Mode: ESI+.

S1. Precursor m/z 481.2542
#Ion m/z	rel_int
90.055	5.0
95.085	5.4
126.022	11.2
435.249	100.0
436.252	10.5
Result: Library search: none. No confident formula. Neutral losses: CH2O2 to 435.249. Fragments with one fitting formula: 95.085 C7H11+. tR 5.4 min.

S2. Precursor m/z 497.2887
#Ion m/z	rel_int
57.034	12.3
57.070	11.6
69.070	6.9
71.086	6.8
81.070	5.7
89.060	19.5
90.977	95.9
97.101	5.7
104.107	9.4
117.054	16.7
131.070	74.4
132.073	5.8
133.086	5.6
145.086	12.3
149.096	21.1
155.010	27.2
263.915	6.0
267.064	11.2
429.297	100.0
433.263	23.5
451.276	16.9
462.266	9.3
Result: Best ion formula, uncertain: C23H46O9P+. This scan alone may not settle the call. tR 6.7 min.
Peak formulas, by exact mass: 57.034 C3H5O+ | 57.070 C4H9+ | 69.070 C5H9+ | 71.086 C5H11+ | 81.070 C6H9+ | 89.060 C4H9O2+ | 97.101 C7H13+ | 117.054 C5H9O3+ | 131.070 C6H11O3+ | 133.086 C6H13O3+ | 145.086 C7H13O3+ | 149.096 C10H13O+ | 155.010 C3H8O5P+ | 267.064 C9H16O7P+

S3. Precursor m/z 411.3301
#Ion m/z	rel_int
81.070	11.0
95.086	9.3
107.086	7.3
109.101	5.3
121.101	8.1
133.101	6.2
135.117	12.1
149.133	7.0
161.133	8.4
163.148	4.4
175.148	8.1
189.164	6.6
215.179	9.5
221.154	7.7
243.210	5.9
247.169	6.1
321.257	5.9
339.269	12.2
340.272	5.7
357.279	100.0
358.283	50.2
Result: Ion formula C24H44NO4+; adduct and structure open. What was isolated is the M+1 isotope of that ion. tR 5.9 min.

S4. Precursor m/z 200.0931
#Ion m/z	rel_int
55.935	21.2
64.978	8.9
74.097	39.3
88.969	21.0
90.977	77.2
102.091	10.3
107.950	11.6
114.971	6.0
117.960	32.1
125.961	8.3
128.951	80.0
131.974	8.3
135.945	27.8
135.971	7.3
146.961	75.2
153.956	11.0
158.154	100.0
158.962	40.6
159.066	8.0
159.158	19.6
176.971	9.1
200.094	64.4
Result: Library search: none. No confident formula. Fragments with one fitting formula: 102.091 C5H12NO+, 74.097 C4H12N+. tR 8.0 min.
